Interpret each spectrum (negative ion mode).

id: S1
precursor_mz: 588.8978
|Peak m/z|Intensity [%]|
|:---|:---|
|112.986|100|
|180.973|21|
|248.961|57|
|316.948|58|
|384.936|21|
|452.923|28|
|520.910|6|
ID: Reads as inorganic or metal-containing ion. Confidence 0.80.

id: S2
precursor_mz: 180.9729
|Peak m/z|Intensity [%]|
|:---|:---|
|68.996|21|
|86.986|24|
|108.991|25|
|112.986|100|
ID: [M-H+HCOONa]- of C2HF3O2, probably Trifluoroacetic acid, O=C(O)C(F)(F)F. This ion alone may not settle the call. Confidence 0.76.
Peaks: 68.996 CF3- loss of C2HNaO4 | 86.986 CHFNaO2- loss of C2F2O2 | 112.986 C2F3O2- loss of CHNaO2

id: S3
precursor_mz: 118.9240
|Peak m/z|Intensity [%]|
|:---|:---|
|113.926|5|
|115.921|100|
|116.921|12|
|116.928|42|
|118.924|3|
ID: Reads as inorganic or metal-containing ion. Confidence 0.80.

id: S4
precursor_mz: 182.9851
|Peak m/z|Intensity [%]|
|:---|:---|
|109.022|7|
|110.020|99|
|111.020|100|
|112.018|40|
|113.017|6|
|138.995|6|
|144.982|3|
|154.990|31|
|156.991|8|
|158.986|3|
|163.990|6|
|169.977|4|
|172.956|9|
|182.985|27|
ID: Precursor loses CO to 154.990.

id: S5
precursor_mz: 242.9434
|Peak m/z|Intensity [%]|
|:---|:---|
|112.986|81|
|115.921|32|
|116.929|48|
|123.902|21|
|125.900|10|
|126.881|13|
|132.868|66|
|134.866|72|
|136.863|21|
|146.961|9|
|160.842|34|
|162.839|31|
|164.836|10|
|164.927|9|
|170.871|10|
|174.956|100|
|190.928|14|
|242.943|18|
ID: Reads as inorganic or metal-containing ion. Confidence 0.65.

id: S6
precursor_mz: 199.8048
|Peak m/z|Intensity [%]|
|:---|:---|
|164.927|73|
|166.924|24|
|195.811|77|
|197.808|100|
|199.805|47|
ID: Reads as inorganic or metal-containing ion. Confidence 0.65.

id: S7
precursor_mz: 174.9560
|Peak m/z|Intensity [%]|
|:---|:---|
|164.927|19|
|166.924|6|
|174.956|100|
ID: Likely calcium adduct ion: CaC3H3O6-. A better scan would help confirm this. Confidence 0.87.

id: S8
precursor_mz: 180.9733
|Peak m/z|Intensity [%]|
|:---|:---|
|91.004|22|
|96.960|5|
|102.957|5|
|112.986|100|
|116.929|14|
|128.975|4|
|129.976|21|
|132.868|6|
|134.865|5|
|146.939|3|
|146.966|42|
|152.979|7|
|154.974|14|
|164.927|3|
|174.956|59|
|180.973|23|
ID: Reads as inorganic or metal-containing ion. Confidence 0.80.
